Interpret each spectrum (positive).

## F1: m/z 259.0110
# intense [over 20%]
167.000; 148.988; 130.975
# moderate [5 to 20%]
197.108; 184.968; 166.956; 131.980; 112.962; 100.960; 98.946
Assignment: Reads as inorganic or metal-containing ion. This scan alone may not settle the call. It comes off at 4.4 min.

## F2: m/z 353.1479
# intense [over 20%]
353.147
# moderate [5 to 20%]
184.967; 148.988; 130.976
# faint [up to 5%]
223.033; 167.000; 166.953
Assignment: Best ion formula, uncertain: C18H22N2NaO4+. This scan alone may not settle the call. It comes off at 4.3 min.

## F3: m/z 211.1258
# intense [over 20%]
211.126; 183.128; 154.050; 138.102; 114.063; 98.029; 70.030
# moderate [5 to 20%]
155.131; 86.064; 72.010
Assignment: No formula scored well. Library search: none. It comes off at 2.7 min.

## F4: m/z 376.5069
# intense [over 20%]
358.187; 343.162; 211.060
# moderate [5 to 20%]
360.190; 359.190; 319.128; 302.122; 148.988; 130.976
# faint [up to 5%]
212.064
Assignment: Reads as inorganic or metal-containing ion. This scan alone may not settle the call. It comes off at 4.6 min.

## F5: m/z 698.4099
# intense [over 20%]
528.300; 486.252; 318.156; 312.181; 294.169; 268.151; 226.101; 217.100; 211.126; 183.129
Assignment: No formula scored well. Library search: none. It comes off at 2.7 min.

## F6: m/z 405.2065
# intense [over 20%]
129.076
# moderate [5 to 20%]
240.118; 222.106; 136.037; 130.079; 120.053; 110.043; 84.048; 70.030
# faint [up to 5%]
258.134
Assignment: Reads as magnesium adduct ion (MgC14H34N2O8Na+). It comes off at 2.4 min.

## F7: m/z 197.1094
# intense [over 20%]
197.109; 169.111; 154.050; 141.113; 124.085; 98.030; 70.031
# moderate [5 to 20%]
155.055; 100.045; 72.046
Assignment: No formula scored well. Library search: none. It comes off at 2.1 min.

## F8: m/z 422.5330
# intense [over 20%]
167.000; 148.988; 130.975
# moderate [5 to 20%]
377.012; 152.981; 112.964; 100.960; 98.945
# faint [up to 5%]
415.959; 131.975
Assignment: Reads as inorganic or metal-containing ion. It comes off at 4.0 min.

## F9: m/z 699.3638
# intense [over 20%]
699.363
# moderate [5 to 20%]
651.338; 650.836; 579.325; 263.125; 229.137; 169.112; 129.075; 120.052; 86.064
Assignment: No formula scored well. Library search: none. It comes off at 3.4 min.

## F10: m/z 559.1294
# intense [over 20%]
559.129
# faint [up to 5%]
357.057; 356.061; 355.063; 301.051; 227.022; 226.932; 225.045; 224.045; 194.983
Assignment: Best ion formula, uncertain: C26H25ClN6NaO3S+. This scan alone may not settle the call. It comes off at 6.2 min.
Peaks: m/z 194.983 C5H4N2NaO3S+ | m/z 559.129 C26H25ClN6NaO3S+ precursor
Candidates for C26H25ClN6O3S [M+Na]+, with the chance of each: N#CCCN(C1CCCC1)S(=O)(=O)c1ccc(Nc2ncc3c(n2)-c2ccc(Cl)cc2NC(=O)C3)cc1: 8% | [C-]#[N+]CCN(C1CCCC1)S(=O)(=O)c1ccc(Nc2ncc3c(n2)-c2ccc(Cl)cc2NC(=O)C3)cc1: 3% | something else: 89%

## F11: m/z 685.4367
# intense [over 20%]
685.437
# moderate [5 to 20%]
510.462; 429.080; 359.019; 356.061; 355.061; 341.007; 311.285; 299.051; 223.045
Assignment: Composition C42H63NaO4P+; not identified further. Another ion of the same compound would help confirm this. It comes off at 6.9 min.

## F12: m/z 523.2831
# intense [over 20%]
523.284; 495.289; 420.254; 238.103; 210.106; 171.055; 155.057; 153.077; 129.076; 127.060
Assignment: Low-mass fragments fit 153.077 C6H9N4O+. No formula scored well. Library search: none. It comes off at 2.3 min.

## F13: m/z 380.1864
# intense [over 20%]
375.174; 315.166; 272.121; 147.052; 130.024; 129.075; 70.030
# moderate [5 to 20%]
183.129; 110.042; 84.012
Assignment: No formula scored well. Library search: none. It comes off at 2.4 min.

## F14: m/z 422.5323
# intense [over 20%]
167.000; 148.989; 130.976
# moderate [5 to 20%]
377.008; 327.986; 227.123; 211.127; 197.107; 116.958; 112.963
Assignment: Reads as inorganic or metal-containing ion. It comes off at 2.0 min.

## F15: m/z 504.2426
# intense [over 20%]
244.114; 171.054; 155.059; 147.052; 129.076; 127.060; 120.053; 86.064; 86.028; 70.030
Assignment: No formula scored well. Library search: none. It comes off at 2.6 min.

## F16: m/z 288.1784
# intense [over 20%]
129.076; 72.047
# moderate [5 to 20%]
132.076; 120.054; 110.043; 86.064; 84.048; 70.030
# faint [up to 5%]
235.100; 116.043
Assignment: Reads as magnesium adduct ion (MgC13H28O5+). It comes off at 2.4 min.

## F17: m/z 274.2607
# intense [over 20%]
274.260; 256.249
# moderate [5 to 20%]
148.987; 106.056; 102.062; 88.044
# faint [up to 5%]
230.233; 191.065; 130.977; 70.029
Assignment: Mass differences fit H2O to 256.249. Low-mass fragments fit 70.029 C3H4NO+. No formula scored well. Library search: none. It comes off at 4.2 min.

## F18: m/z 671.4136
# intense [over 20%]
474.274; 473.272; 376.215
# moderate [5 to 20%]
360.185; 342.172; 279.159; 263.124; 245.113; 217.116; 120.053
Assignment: Best ion formula, uncertain: C35H55N6O7+. This spectrum alone may not be enough to confirm it. It comes off at 3.4 min.
Peaks: m/z 245.113 C10H17N2O5+ | m/z 263.124 C10H19N2O6+ | m/z 279.159 C16H23O4+ | m/z 376.215 C24H28N2O2+• | m/z 473.272 C20H37N6O7+

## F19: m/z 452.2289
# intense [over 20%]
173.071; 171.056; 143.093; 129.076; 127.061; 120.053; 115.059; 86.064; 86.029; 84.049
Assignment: Low-mass fragments fit 143.093 C5H11N4O+. No formula scored well. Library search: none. It comes off at 2.5 min.

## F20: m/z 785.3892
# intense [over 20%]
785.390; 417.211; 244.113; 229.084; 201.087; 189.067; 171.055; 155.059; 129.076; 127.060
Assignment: No formula scored well. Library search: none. It comes off at 2.7 min.

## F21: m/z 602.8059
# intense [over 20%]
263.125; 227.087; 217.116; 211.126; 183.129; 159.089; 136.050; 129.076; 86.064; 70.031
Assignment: No formula scored well. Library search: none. It comes off at 3.1 min.

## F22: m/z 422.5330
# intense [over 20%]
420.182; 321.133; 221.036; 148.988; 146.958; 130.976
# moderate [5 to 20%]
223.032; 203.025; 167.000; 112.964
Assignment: Reads as inorganic or metal-containing ion. This scan alone may not settle the call. It comes off at 5.2 min.

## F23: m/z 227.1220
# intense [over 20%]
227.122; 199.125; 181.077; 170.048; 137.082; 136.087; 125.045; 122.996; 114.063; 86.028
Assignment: No formula scored well. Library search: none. It comes off at 2.0 min.

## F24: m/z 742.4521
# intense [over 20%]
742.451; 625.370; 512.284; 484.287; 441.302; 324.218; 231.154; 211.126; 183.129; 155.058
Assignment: Best ion formula, uncertain: C38H60N7O8+. This spectrum alone may not be enough to confirm it. It comes off at 3.5 min.
Peaks: m/z 155.058 C7H9NO3+• | m/z 484.287 C21H38N7O6+ | m/z 512.284 C22H38N7O7+ | m/z 625.370 C33H49N6O6+ | m/z 742.451 C38H60N7O8+ precursor
Candidates for C38H59N7O8 [M+H]+, with the chance of each: CCC(C)C(NC(=O)C(NC(=O)C1CCCN1C(=O)C(Cc1ccccc1)NC(=O)C1CCCN1C(=O)CN)C(C)CC)C(=O)NC(C(=O)O)C(C)C: 13% | CCC(C)C(NC(=O)C1CCCN1C(=O)C(Cc1ccccc1)NC(=O)C1CCCN1C(=O)CN)C(=O)NC(CC(C)C)C(=O)NC(C(=O)O)C(C)C: 7% | something else: 80%

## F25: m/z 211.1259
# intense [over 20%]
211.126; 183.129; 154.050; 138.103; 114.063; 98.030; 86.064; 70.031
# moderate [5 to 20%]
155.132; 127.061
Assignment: No formula scored well. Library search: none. It comes off at 3.9 min.

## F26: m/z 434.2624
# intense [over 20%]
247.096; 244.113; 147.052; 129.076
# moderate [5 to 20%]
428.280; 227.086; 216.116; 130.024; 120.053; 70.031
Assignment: No formula scored well. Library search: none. It comes off at 2.7 min.

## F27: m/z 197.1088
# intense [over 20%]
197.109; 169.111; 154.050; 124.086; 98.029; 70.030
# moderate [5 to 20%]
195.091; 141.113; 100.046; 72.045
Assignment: No formula scored well. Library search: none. It comes off at 3.3 min.

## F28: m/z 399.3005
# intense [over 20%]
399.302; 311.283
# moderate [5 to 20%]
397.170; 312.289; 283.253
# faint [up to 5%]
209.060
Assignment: Ranked ion formulas (unconfirmed): C25H39N2O2+ (score 0.22, explains 74%). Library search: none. It comes off at 5.8 min.

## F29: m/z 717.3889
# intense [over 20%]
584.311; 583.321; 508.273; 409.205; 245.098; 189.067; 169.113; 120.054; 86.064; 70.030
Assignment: No formula scored well. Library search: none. It comes off at 3.6 min.

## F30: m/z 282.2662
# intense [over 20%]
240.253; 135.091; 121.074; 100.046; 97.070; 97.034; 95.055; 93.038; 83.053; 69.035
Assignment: No formula scored well. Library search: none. It comes off at 6.0 min.

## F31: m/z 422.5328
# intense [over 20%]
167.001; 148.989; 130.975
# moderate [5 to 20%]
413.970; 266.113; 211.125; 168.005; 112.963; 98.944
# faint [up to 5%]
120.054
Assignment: Reads as inorganic or metal-containing ion. It comes off at 4.6 min.

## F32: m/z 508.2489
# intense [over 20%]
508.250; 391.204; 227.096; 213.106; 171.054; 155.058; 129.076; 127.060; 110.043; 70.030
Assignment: No formula scored well. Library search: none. It comes off at 2.3 min.

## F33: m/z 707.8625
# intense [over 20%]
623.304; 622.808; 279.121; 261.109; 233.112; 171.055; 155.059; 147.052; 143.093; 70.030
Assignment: Low-mass fragments fit 143.093 C5H11N4O+. No formula scored well. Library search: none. It comes off at 2.9 min.

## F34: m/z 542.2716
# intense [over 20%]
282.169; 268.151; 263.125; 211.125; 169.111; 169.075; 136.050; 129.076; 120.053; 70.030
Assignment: No formula scored well. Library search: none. It comes off at 3.1 min.

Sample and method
Species: Staphylococcus sp.
Acquired on: impact HD
Medium: TSB
Material: culture extract of skin isolate
Extract: SPE HLB, 100% MeOH elution
Setting: human skin isolate
Data set: Human Skin Microbiome Isolates
Keywords: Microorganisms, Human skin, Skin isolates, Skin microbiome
